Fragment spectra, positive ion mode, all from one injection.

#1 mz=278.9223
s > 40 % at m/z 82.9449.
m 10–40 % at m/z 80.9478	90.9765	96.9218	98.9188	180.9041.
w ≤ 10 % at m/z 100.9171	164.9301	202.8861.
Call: Likely inorganic or metal-containing ion. Confidence 0.80. RT 0.6 min.

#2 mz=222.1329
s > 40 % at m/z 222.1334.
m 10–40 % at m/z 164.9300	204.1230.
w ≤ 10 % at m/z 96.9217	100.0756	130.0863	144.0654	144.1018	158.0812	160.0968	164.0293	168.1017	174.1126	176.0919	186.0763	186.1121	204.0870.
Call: Ion formula probably C9H20NO5+. Confidence 0.65. RT 0.6 min.
Peak formulas, by exact mass: m/z 222.1334 C9H20NO5+ precursor | m/z 204.1230 C9H18NO4+ loss of H2O | m/z 186.1121 C9H16NO3+ loss of 2 H2O | m/z 176.0919 C7H14NO4+ loss of C2H6O | m/z 174.1126 C8H16NO3+ loss of CH4O2 | m/z 168.1017 C9H14NO2+ loss of 3 H2O | m/z 160.0968 C7H14NO3+ loss of C2H6O2 | m/z 158.0812 C7H12NO3+ loss of C2H8O2 | m/z 144.1018 C7H14NO2+ loss of C2H6O3 | m/z 144.0654 C6H10NO3+ loss of C3H10O2 | m/z 130.0863 C6H12NO2+ loss of C3H8O3 | m/z 100.0756 C5H10NO+ loss of C4H10O4

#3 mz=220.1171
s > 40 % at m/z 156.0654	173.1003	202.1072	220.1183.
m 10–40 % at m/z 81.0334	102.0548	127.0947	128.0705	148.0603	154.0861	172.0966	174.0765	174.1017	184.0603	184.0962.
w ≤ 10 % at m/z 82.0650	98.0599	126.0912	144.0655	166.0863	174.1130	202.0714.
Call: Likely formula C9H17NO5 ([M+H]+, ion C9H18NO5+). Confidence 0.78. RT 0.7 min.
Peak formulas, by exact mass: m/z 220.1183 C9H18NO5+ precursor | m/z 202.1072 C9H16NO4+ loss of H2O | m/z 184.0962 C9H14NO3+ loss of 2 H2O | m/z 174.1130 C8H16NO3+ loss of CH2O2 | m/z 174.0765 C7H12NO4+ loss of C2H6O | m/z 172.0966 C8H14NO3+ loss of CH4O2 | m/z 166.0863 C9H12NO2+ loss of 3 H2O | m/z 156.0654 C7H10NO3+ loss of C2H8O2 | m/z 154.0861 C8H12NO2+ loss of CH6O3 | m/z 148.0603 C5H10NO4+ loss of C4H8O | m/z 144.0655 C6H10NO3+ loss of C3H8O2 | m/z 128.0705 C6H10NO2+ loss of C3H8O3 | m/z 126.0912 C7H12NO+ loss of C2H6O4 | m/z 102.0548 C4H8NO2+ loss of C5H10O3 | m/z 98.0599 C5H8NO+ loss of C4H10O4 | m/z 82.0650 C5H8N+ loss of C4H10O5 | m/z 81.0334 C5H5O+ loss of C4H13NO4
Candidates for C9H17NO5 [M+H]+, with the chance of each: Hyacinthacine c4, CC1C(O)C(O)C2C(O)C(O)C(CO)N12: 0.22 | CC1(O)CN2CC(O)C(O)C2C(O)C1O: 0.07 | Hyacinthacine c2, OCC1CC(O)C2C(O)C(O)C(CO)N12: 0.07 | OCC1C(O)CN2C(CO)C(O)C(O)C12: 0.05 | not listed: 0.59

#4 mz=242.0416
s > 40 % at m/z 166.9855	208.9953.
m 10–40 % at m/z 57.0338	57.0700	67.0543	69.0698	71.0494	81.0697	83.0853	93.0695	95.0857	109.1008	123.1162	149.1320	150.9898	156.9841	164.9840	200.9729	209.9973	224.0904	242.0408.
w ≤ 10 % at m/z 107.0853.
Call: The ion is C8H13KNO5+. This ion alone may not settle the call. RT 0.8 min.

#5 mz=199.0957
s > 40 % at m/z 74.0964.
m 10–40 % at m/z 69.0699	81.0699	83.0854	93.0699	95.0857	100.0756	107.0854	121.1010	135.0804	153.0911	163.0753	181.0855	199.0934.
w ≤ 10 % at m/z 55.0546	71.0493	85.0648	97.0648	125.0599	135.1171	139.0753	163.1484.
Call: Likely formula C10H14O4 ([M+H]+, ion C10H15O4+). RT 0.9 min.

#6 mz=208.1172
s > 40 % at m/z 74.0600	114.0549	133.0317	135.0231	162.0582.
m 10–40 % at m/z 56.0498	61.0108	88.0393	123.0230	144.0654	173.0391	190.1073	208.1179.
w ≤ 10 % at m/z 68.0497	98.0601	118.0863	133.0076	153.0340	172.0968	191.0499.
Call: The ion is C8H18NO5+. RT 0.9 min.

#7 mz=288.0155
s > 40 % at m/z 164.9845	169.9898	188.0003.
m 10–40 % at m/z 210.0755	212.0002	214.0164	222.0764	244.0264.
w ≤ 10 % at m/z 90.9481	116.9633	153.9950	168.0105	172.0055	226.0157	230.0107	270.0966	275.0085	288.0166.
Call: Likely iron adduct ion: FeC9H14NO6+. Confidence 0.77. RT 1.1 min.

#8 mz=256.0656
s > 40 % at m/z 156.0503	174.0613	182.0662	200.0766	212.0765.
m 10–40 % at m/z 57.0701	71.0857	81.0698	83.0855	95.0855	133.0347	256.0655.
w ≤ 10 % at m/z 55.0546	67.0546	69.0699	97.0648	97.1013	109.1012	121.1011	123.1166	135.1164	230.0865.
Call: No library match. No formula scored well. Neutral losses: CO2 to 212.0765, C2H2O3 to 182.0662. By mass alone: 121.1011 C9H13+, 109.1012 C8H13+, 95.0855 C7H11+, 83.0855 C6H11+, 81.0698 C6H9+, 71.0857 C5H11+, 69.0699 C5H9+, 67.0546 C5H7+, 57.0701 C4H9+. RT 1.1 min.

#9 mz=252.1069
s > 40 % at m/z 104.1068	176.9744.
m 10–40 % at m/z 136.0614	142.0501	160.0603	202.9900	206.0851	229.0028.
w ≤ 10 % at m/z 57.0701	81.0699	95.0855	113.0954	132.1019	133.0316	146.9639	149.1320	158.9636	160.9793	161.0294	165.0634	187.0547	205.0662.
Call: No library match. No formula scored well. By mass alone: 160.0603 C6H10NO4+, 136.0614 C5H6N5+, 132.1019 C6H14NO2+, 104.1068 C5H14NO+, 95.0855 C7H11+, 81.0699 C6H9+, 57.0701 C4H9+. Commonly read as 104.1068 (choline), though other structures fit. RT 1.1 min.

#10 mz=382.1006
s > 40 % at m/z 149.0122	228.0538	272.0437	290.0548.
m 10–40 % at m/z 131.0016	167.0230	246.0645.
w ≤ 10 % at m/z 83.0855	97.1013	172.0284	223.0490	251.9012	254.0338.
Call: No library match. Ranked ion formulas (unconfirmed): C15H22NNaO7P+, score 0.20. RT 1.2 min.

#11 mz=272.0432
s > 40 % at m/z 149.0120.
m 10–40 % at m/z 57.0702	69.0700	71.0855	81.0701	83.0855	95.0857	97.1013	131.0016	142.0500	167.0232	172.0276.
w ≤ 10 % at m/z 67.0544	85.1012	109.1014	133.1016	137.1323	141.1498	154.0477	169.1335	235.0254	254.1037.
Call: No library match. Ranked ion formulas (unconfirmed): C7H16NO6P2+, score 0.13. By mass alone: 142.0500 C6H8NO3+, 95.0857 C7H11+, 81.0701 C6H9+, 71.0855 C5H11+, 69.0700 C5H9+, 67.0544 C5H7+, 57.0702 C4H9+. RT 1.2 min.

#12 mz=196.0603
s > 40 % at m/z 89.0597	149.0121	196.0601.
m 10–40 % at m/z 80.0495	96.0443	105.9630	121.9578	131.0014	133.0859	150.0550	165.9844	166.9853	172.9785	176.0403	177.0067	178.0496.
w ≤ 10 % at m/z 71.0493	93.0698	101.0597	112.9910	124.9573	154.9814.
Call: Ion formula probably C9H10NO4+. A better scan would help confirm this. RT 1.2 min.

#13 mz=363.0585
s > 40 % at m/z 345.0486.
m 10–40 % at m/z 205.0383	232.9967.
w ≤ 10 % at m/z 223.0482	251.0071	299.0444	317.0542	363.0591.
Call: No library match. Ranked ion formulas (unconfirmed): C11H15N4O8S+, score 0.12. Neutral losses: H2O to 345.0486. RT 1.3 min.

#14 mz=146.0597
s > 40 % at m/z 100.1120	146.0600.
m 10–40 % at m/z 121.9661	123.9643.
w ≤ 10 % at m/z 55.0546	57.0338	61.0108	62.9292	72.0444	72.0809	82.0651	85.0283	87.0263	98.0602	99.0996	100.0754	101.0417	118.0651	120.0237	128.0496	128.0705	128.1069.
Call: Ion formula probably C9H8NO+. RT 1.5 min.

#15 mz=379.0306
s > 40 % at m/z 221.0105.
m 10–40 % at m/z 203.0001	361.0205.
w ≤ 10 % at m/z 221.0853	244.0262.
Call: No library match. No formula scored well. Neutral losses: H2O to 361.0205, C6H8O6 to 203.0001. RT 1.5 min.

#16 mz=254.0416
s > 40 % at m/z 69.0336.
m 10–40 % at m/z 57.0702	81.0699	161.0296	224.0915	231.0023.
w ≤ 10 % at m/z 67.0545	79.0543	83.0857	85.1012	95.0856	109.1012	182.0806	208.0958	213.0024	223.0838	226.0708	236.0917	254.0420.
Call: Ion formula probably C12H9NNaO4+. This ion alone may not settle the call. Confidence 0.76. RT 1.6 min.
Peak formulas, by exact mass: m/z 254.0420 C12H9NNaO4+ precursor | m/z 79.0543 C6H7+ loss of C6H2NNaO4 | m/z 69.0336 C4H5O+ loss of C8H4NNaO3

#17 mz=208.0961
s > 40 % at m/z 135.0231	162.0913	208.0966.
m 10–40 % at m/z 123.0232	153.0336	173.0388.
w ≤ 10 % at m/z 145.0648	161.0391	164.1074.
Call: Likely formula C11H13NO3 ([M+H]+, ion C11H14NO3+). Confidence 0.85. RT 1.6 min.
Peak formulas, by exact mass: m/z 208.0966 C11H14NO3+ precursor | m/z 164.1074 C10H14NO+ loss of CO2 | m/z 162.0913 C10H12NO+ loss of CH2O2 | m/z 145.0648 C10H9O+ loss of CH5NO2

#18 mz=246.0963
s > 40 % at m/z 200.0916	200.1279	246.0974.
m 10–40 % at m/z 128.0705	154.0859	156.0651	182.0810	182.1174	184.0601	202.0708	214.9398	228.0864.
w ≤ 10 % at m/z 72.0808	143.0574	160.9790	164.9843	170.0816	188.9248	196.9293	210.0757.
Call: Likely formula C10H15NO6 ([M+H]+, ion C10H16NO6+). Likely class: Carboxylic acids and derivatives. Confidence 0.97. RT 1.7 min.
Peak formulas, by exact mass: m/z 246.0974 C10H16NO6+ precursor | m/z 228.0864 C10H14NO5+ loss of H2O | m/z 210.0757 C10H12NO4+ loss of 2 H2O | m/z 202.0708 C8H12NO5+ loss of C2H4O | m/z 200.0916 C9H14NO4+ loss of CH2O2 | m/z 184.0601 C8H10NO4+ loss of C2H6O2 | m/z 182.0810 C9H12NO3+ loss of CH2O2 + H2O | m/z 170.0816 C8H12NO3+ loss of C2H4O3 | m/z 156.0651 C7H10NO3+ loss of C3H6O3 | m/z 154.0859 C8H12NO2+ loss of C2H4O4 | m/z 128.0705 C6H10NO2+ loss of C4H6O4 | m/z 72.0808 C4H10N+ loss of C6H6O6

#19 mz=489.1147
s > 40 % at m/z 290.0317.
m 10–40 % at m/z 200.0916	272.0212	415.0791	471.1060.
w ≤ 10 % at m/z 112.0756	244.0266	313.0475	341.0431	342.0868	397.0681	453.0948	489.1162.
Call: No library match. No formula scored well. Neutral losses: H2O to 471.1060. By mass alone: 112.0756 C6H10NO+. RT 1.9 min.

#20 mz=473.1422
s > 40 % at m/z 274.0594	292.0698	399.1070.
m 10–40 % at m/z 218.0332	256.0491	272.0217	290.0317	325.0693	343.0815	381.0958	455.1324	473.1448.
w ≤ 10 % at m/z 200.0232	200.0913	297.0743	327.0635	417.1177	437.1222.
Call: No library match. Ranked ion formulas (unconfirmed): C16H31N2O10P2+, score 0.40; C21H27N2NaO7P+, score 0.11. Neutral losses: H2O to 455.1324. RT 1.9 min.

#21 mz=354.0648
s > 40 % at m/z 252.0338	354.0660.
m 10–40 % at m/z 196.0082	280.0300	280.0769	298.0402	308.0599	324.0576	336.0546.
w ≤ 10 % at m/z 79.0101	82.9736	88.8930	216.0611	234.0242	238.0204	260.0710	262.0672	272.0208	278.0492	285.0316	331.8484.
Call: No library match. No formula scored well. Neutral losses: H2O to 336.0546, CH2O2 to 308.0599. RT 1.9 min.

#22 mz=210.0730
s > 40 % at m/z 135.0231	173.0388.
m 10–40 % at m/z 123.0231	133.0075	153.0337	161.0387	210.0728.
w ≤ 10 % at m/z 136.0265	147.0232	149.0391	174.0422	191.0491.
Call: The ion is C8H13NNaO4+. This ion alone may not settle the call. Some main peaks are unassigned, so the spectrum may be mixed. RT 2.0 min.

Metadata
Source: Hylobates lar
Mass spectrometer: Q Exactive
Method: LC-MS/MS, Q Exactive, DDA
Material: feces
Extract: 50% methanol
Data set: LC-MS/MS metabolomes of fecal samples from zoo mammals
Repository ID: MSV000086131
